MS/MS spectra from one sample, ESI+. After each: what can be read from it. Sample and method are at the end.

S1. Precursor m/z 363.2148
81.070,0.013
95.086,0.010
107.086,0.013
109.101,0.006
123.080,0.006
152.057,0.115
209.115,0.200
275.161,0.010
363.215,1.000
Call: Ion formula probably C19H32NaO5+. Another ion of the same compound would help confirm this. (p = 0.78). Eluted at 11.3 min.
Peak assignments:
  81.070 C6H9+
  95.086 C7H11+
  107.086 C8H11+
  209.115 C10H18NaO3+
  363.215 precursor

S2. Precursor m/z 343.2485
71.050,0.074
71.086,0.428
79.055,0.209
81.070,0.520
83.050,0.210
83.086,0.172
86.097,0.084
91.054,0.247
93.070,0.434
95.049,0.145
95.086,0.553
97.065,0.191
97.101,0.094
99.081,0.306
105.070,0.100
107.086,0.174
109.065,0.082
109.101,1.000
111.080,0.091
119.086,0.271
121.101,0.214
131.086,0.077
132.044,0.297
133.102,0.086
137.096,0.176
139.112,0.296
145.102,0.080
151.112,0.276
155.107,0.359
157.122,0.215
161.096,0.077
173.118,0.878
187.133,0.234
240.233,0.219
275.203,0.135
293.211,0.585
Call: Likely formula C19H34O5 ([M+H]+, ion C19H35O5+). (p = 0.84). Eluted at 11.1 min.
Peak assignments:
  71.050 C4H7O+
  71.086 C5H11+
  79.055 C6H7+
  81.070 C6H9+
  83.050 C5H7O+
  83.086 C6H11+
  91.054 C7H7+
  93.070 C7H9+
  95.049 C6H7O+
  95.086 C7H11+
  97.065 C6H9O+
  97.101 C7H13+
  99.081 C6H11O+
  105.070 C8H9+
  107.086 C8H11+
  109.065 C7H9O+
  109.101 C8H13+
  111.080 C7H11O+
  119.086 C9H11+
  121.101 C9H13+
  131.086 C10H11+
  133.102 C10H13+
  137.096 C9H13O+
  139.112 C9H15O+
  145.102 C11H13+
  151.112 C10H15O+
  155.107 C9H15O2+
  157.122 C9H17O2+
  161.096 C11H13O+
  173.118 C9H17O3+
  187.133 C10H19O3+
  293.211 C18H29O3+ loss of CH6O2

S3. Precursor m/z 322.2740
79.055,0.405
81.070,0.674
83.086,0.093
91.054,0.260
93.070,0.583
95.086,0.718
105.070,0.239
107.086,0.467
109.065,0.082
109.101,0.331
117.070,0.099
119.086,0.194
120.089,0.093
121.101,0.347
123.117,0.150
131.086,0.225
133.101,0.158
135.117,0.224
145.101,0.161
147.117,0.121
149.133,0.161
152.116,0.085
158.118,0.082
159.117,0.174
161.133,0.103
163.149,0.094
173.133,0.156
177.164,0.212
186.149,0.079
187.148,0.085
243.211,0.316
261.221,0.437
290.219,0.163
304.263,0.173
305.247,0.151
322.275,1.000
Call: Tentatively the lipid NAE 18:3 (C20H35NO2, [M+H]+). (p = 0.57). Eluted at 11.4 min.
Peak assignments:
  79.055 C6H7+
  81.070 C6H9+
  83.086 C6H11+
  91.054 C7H7+
  93.070 C7H9+
  95.086 C7H11+
  105.070 C8H9+
  107.086 C8H11+
  109.065 C7H9O+
  109.101 C8H13+
  117.070 C9H9+
  119.086 C9H11+
  121.101 C9H13+
  123.117 C9H15+
  131.086 C10H11+
  133.101 C10H13+
  135.117 C10H15+
  145.101 C11H13+
  147.117 C11H15+
  149.133 C11H17+
  158.118 C8H16NO2+
  159.117 C12H15+
  161.133 C12H17+
  163.149 C12H19+
  173.133 C13H17+
  177.164 C13H21+
  186.149 C10H20NO2+
  243.211 C18H27+ loss of C2H9NO2
  261.221 C18H29O+ loss of C2H7NO
  304.263 C20H34NO+ loss of H2O
  305.247 C20H33O2+ loss of NH3
  322.275 precursor

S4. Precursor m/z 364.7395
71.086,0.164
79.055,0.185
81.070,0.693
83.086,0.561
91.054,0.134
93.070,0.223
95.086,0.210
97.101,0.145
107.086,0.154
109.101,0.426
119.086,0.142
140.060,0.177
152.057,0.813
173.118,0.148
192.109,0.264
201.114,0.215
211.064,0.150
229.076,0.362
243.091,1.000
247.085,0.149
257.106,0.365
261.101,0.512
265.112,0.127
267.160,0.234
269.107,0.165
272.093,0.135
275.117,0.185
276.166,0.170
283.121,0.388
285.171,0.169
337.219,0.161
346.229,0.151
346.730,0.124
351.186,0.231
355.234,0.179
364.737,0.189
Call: Neutral losses: H2O to 346.730. Low-mass fragments fit 119.086 C9H11+, 109.101 C8H13+, 107.086 C8H11+, 97.101 C7H13+, 95.086 C7H11+, 93.070 C7H9+, 91.054 C7H7+, 83.086 C6H11+, 81.070 C6H9+, 79.055 C6H7+, 71.086 C5H11+. Formula: undetermined. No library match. Eluted at 10.8 min.

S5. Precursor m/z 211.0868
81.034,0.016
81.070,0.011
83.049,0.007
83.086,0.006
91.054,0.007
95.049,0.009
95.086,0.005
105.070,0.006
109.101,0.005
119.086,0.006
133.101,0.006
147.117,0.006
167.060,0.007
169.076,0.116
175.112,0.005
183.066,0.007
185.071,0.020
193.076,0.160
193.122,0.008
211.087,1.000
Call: Likely 1-acetyl beta carboline, CC(=O)c1nccc2c1[nH]c1ccccc12 or a close isomer (C13H10N2O, [M+H]+). (p = 0.79). Eluted at 10.9 min.
Peak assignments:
  81.034 C5H5O+
  83.049 C5H7O+
  91.054 C7H7+
  95.049 C6H7O+
  167.060 C11H7N2+ loss of C2H4O
  169.076 C11H9N2+ loss of C2H2O
  185.071 C11H9N2O+ loss of C2H2
  193.076 C13H9N2+ loss of H2O
  211.087 precursor
Possible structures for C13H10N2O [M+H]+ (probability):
  1-acetyl beta carboline, CC(=O)c1nccc2c1[nH]c1ccccc12, p=0.46
  1-(9H-pyrido[3,4-b]indol-4-yl)ethanone, CC(=O)c1cncc2[nH]c3ccccc3c12, p=0.06
  1-(3H-benzo[e]benzimidazol-2-yl)ethanone, CC(=O)c1nc2c(ccc3ccccc32)[nH]1, p=0.04
  not listed, p=0.44

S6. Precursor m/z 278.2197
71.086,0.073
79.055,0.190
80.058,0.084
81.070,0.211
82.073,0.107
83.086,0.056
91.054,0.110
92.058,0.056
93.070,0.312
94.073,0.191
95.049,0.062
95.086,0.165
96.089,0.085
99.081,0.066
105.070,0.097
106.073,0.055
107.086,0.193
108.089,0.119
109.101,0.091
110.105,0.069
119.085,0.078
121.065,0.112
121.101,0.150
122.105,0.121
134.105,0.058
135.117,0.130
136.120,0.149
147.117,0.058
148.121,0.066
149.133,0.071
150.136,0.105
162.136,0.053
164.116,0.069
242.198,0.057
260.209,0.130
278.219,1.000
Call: Composition C18H29O2+; not identified further. The selected precursor is its M+1 isotope peak. (p = 0.98). Eluted at 11.1 min.

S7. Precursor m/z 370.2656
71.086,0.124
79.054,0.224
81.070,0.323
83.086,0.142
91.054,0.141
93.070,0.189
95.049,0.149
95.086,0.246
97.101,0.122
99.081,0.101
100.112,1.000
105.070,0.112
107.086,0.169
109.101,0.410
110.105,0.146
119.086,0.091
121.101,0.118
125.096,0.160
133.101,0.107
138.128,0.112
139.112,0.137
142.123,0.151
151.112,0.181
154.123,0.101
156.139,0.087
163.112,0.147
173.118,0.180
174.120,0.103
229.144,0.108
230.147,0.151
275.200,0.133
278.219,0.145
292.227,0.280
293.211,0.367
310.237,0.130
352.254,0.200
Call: Low-mass fragments fit 163.112 C11H15O+, 156.139 C9H18NO+, 154.123 C9H16NO+, 151.112 C10H15O+, 142.123 C8H16NO+, 139.112 C9H15O+, 138.128 C9H16N+, 133.101 C10H13+, 125.096 C8H13O+, 121.101 C9H13+, 119.086 C9H11+, 109.101 C8H13+, 107.086 C8H11+, 105.070 C8H9+, 100.112 C6H14N+, 99.081 C6H11O+, 97.101 C7H13+, 95.086 C7H11+, 95.049 C6H7O+, 93.070 C7H9+, 91.054 C7H7+, 83.086 C6H11+, 81.070 C6H9+, 79.054 C6H7+, 71.086 C5H11+. Formula: undetermined. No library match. Eluted at 10.9 min.

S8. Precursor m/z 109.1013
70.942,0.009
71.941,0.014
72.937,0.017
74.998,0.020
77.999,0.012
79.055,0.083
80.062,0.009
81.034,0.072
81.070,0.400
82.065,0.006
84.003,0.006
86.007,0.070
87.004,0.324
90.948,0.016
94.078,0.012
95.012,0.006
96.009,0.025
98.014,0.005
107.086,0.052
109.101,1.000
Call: Composition C8H13+; not identified further. Eluted at 11.3 min.

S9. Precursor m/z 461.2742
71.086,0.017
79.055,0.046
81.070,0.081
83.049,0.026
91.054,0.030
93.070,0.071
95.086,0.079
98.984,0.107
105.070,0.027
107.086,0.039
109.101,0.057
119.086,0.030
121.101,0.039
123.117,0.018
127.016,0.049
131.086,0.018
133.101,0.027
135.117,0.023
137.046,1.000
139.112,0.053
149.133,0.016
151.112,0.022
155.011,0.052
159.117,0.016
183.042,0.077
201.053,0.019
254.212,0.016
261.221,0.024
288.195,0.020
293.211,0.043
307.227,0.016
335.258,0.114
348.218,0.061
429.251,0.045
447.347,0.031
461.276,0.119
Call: Low-mass fragments fit 139.112 C9H15O+, 137.046 C5H5N4O+, 109.101 C8H13+, 95.086 C7H11+, 93.070 C7H9+, 81.070 C6H9+. Formula: undetermined. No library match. Eluted at 11.0 min.

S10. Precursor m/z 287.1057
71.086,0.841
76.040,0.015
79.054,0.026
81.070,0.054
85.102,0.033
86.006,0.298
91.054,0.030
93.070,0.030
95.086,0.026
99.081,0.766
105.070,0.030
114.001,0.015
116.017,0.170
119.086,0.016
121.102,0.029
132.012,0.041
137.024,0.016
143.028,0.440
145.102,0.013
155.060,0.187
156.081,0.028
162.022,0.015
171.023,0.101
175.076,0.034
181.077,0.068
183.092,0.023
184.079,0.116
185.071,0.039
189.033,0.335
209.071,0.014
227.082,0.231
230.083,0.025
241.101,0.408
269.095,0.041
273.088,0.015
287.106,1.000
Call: Likely formula C12H18N2O4S ([M+H]+, ion C12H19N2O4S+). (p = 0.74). Eluted at 11.3 min.
Peak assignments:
  71.086 C5H11+
  81.070 C6H9+
  86.006 C3H4NS+
  99.081 C6H11O+
  116.017 C4H6NOS+
  132.012 C4H6NO2S+
  143.028 C5H7N2OS+
  155.060 C10H7N2+
  171.023 C6H7N2O2S+
  175.076 C11H11O2+
  181.077 C12H9N2+
  184.079 C9H14NOS+
  185.071 C11H9N2O+
  189.033 C6H9N2O3S+ loss of C6H10O
  241.101 C11H17N2O2S+ loss of CH2O2
  269.095 C12H17N2O3S+ loss of H2O
  287.106 precursor
Possible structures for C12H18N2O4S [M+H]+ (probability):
  CCCCCC(=O)C1=NC(C(=O)NCC(=O)O)CS1 (in silico), p=0.12
  not listed, p=0.88

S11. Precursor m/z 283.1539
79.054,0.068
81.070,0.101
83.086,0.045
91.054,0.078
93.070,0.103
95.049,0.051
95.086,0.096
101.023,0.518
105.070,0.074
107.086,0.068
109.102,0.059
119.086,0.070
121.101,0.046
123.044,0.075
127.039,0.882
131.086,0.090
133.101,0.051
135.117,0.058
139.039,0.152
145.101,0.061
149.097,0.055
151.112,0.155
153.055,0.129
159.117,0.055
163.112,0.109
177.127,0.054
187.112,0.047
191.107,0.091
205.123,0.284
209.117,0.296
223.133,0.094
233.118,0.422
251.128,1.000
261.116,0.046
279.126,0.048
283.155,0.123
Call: Likely formula C15H22O5 ([M+H]+, ion C15H23O5+). (p = 0.90). Eluted at 10.9 min.
Peak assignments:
  79.054 C6H7+
  81.070 C6H9+
  83.086 C6H11+
  91.054 C7H7+
  93.070 C7H9+
  95.049 C6H7O+
  95.086 C7H11+
  101.023 C4H5O3+
  105.070 C8H9+
  107.086 C8H11+
  109.102 C8H13+
  119.086 C9H11+
  121.101 C9H13+
  123.044 C7H7O2+
  127.039 C6H7O3+
  131.086 C10H11+
  133.101 C10H13+
  135.117 C10H15+
  139.039 C7H7O3+
  145.101 C11H13+
  149.097 C10H13O+
  151.112 C10H15O+
  153.055 C8H9O3+
  159.117 C12H15+
  163.112 C11H15O+
  177.127 C12H17O+
  187.112 C13H15O+ loss of C2H8O4
  191.107 C12H15O2+ loss of C3H8O3
  205.123 C13H17O2+ loss of C2H6O3
  209.117 C12H17O3+ loss of C3H6O2
  223.133 C13H19O3+ loss of C2H4O2
  233.118 C14H17O3+ loss of CH6O2
  251.128 C14H19O4+ loss of CH4O
  283.155 precursor

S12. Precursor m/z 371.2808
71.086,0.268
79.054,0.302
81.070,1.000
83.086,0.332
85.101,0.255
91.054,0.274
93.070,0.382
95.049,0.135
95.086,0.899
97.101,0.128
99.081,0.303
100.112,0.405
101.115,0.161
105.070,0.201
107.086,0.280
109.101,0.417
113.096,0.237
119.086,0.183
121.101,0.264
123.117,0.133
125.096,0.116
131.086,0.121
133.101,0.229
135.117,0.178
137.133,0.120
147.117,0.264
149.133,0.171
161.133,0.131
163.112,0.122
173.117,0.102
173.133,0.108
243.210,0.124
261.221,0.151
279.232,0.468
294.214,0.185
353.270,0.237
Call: Composition C21H39O5+; not identified further. (p = 0.99). Eluted at 10.8 min.
Peak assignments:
  71.086 C5H11+
  79.054 C6H7+
  81.070 C6H9+
  83.086 C6H11+
  85.101 C6H13+
  91.054 C7H7+
  93.070 C7H9+
  95.049 C6H7O+
  95.086 C7H11+
  97.101 C7H13+
  99.081 C6H11O+
  105.070 C8H9+
  107.086 C8H11+
  109.101 C8H13+
  113.096 C7H13O+
  119.086 C9H11+
  121.101 C9H13+
  123.117 C9H15+
  125.096 C8H13O+
  131.086 C10H11+
  133.101 C10H13+
  135.117 C10H15+
  137.133 C10H17+
  147.117 C11H15+
  149.133 C11H17+
  161.133 C12H17+
  163.112 C11H15O+
  173.117 C9H17O3+
  173.133 C13H17+
  243.210 C18H27+
  261.221 C18H29O+
  279.232 C18H31O2+ loss of C3H8O3
  353.270 C21H37O4+ loss of H2O

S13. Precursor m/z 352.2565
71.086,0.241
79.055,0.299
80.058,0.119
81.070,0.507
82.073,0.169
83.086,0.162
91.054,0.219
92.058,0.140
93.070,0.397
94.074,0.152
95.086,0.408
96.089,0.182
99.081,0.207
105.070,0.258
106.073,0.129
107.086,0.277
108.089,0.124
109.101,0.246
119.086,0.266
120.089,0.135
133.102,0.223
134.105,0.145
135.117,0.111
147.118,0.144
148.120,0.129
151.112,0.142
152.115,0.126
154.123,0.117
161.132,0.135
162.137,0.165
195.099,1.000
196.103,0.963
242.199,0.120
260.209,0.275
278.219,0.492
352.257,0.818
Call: Composition C21H35O4+; not identified further. The selected precursor is its M+1 isotope peak. Eluted at 10.8 min.

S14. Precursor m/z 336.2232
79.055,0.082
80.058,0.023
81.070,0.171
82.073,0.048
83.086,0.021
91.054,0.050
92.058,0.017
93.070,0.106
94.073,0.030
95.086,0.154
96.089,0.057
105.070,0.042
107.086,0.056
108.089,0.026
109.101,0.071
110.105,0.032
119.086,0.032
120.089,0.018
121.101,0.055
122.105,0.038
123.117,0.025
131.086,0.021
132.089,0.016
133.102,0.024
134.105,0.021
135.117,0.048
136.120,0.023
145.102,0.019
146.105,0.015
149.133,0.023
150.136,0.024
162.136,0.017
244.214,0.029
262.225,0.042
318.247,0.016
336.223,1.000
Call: Likely formula C18H32O4 ([M+Na]+, ion C18H32NaO4+). The selected precursor is its M+1 isotope peak. (p = 0.85). Eluted at 11.0 min.

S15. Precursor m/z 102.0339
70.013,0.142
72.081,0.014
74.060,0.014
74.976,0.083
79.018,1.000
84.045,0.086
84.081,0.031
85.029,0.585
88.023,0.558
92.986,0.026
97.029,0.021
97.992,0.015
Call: Formula: undetermined. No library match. Eluted at 11.0 min.

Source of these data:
Organism or sample type: Solanum lycopersicum
Instrument: Q Exactive
Preparation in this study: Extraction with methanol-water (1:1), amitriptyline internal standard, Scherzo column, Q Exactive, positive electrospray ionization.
Material: Mesocarp
Extract: methanol-water (1:1)
Method: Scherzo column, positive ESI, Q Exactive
Dataset: Tomato Endophyte Positive Mode
Tags: Tomato, Endophyte
Repository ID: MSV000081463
